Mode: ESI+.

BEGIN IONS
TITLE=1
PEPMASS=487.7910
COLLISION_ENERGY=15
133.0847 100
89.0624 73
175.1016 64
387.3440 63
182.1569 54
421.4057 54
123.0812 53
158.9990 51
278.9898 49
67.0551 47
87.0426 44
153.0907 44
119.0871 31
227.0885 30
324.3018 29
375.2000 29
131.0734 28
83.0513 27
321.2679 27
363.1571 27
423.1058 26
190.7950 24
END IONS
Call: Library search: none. No confident formula. By mass alone: 87.0426 C4H7O2+, 67.0551 C5H7+. The spectrum may be mixed. Observed at 11.9 min.

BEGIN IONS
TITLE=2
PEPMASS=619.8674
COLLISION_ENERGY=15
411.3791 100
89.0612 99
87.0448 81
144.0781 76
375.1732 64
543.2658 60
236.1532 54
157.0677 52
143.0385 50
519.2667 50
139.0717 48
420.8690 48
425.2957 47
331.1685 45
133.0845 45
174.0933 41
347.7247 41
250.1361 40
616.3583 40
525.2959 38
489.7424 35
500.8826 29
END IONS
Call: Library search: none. No confident formula. By mass alone: 89.0612 C4H9O2+, 87.0448 C4H7O2+. Possible markers: 89.0612 (polyethylene glycol unit). The spectrum may be mixed. Observed at 12.0 min.

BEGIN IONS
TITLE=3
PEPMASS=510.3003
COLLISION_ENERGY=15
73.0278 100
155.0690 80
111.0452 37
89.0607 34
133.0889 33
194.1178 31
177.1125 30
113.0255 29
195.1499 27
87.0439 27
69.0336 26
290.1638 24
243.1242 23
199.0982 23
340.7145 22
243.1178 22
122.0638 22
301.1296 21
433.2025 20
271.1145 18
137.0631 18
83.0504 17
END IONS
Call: Reads as multiply charged ion. This ion alone may not settle the call. Estimated probability 0.90. The spectrum may be mixed. Observed at 11.9 min.

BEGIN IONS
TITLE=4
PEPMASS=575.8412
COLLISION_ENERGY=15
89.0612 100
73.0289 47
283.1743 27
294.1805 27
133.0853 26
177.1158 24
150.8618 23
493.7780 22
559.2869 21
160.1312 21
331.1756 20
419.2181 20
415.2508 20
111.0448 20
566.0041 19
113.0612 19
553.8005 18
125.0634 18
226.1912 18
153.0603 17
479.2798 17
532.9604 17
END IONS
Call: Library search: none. No confident formula. By mass alone: 89.0612 C4H9O2+, 73.0289 C3H5O2+. Possible markers: 89.0612 (polyethylene glycol unit). Observed at 12.0 min.

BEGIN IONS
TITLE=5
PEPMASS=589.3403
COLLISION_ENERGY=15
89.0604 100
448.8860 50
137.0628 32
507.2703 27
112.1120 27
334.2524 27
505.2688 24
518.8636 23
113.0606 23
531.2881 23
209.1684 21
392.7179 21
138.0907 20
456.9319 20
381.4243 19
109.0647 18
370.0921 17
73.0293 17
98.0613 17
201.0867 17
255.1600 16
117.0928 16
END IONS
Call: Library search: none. No confident formula. By mass alone: 112.1120 C7H14N+, 98.0613 C5H8NO+, 89.0604 C4H9O2+, 73.0293 C3H5O2+. Possible markers: 89.0604 (polyethylene glycol unit). Observed at 12.0 min.

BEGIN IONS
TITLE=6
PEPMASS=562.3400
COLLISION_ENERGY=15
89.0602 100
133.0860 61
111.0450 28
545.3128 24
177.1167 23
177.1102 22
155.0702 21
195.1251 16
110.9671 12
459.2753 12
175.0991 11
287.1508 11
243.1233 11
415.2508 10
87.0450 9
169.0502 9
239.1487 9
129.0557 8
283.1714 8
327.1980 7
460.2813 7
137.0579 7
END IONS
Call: Reads as multiply charged ion. This ion alone may not settle the call. Estimated probability 0.90. Observed at 12.0 min.

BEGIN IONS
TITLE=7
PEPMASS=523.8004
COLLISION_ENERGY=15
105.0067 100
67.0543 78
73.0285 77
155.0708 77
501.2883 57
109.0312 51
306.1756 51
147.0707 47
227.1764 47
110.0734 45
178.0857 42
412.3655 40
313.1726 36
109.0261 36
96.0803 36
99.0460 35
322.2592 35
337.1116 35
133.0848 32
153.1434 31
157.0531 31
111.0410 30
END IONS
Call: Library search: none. No confident formula. By mass alone: 73.0285 C3H5O2+. The spectrum may be mixed. Observed at 12.0 min.

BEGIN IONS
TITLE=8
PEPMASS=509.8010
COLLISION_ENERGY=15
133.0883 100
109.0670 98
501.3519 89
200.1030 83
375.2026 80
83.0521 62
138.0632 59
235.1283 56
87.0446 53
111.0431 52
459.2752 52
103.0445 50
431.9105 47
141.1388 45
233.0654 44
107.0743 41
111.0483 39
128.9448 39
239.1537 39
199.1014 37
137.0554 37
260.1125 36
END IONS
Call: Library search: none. No confident formula. By mass alone: 141.1388 C8H17N2+, 87.0446 C4H7O2+. The spectrum may be mixed. Observed at 11.9 min.

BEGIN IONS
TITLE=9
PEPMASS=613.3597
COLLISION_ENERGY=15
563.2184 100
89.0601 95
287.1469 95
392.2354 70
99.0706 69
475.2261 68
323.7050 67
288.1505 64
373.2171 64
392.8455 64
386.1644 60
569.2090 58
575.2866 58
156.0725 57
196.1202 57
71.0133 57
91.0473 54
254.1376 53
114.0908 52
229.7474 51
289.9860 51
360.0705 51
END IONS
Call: Reads as multiply charged ion. This ion alone may not settle the call. Estimated probability 0.90. The spectrum may be mixed. Observed at 11.8 min.

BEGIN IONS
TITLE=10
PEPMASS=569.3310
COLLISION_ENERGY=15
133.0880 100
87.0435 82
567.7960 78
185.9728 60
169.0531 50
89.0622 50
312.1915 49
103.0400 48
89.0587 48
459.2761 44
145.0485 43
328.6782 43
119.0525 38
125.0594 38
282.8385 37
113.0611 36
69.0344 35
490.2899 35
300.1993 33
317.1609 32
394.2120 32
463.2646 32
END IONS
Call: Reads as multiply charged ion. This ion alone may not settle the call. Estimated probability 0.90. Observed at 11.9 min.

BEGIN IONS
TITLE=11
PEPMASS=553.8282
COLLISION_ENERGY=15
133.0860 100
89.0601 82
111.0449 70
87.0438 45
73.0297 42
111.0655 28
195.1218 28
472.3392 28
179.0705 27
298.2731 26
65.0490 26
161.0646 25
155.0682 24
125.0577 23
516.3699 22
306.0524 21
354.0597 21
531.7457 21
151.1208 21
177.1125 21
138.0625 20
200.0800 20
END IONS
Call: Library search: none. No confident formula. By mass alone: 89.0601 C4H9O2+, 87.0438 C4H7O2+, 73.0297 C3H5O2+. Possible markers: 89.0601 (polyethylene glycol unit). Observed at 11.9 min.

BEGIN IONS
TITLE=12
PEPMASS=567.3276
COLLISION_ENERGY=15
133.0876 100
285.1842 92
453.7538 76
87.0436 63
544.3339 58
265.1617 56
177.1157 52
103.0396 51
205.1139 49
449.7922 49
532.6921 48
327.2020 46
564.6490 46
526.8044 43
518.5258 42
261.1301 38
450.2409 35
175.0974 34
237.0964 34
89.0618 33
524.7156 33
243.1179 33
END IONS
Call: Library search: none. No confident formula. By mass alone: 87.0436 C4H7O2+. The spectrum may be mixed. Observed at 11.9 min.

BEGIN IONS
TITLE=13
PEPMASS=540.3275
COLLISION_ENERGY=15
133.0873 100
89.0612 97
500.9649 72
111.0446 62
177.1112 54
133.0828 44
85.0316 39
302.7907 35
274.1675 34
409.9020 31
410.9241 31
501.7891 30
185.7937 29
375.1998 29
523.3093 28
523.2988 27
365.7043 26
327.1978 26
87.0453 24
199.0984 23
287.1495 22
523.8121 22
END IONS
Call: Reads as multiply charged ion. This ion alone may not settle the call. Estimated probability 0.90. The spectrum may be mixed. Observed at 11.7 min.

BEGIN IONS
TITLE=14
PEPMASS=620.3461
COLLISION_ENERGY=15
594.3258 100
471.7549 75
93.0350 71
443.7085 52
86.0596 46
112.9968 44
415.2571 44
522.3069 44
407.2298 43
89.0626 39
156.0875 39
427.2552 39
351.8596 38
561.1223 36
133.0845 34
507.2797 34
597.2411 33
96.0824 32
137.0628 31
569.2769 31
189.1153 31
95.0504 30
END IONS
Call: Reads as multiply charged ion. This ion alone may not settle the call. Estimated probability 0.90. The spectrum may be mixed. Observed at 11.8 min.

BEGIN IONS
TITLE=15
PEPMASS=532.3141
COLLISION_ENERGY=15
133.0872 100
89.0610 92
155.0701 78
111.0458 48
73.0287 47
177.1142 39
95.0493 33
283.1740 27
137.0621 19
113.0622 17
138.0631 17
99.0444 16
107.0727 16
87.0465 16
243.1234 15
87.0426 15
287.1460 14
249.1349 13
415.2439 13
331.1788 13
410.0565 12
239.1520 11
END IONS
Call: Reads as multiply charged ion. This ion alone may not settle the call. Estimated probability 0.90. The spectrum may be mixed. Observed at 12.0 min.

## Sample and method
Acquired on: Waters SYNAPT G2-S
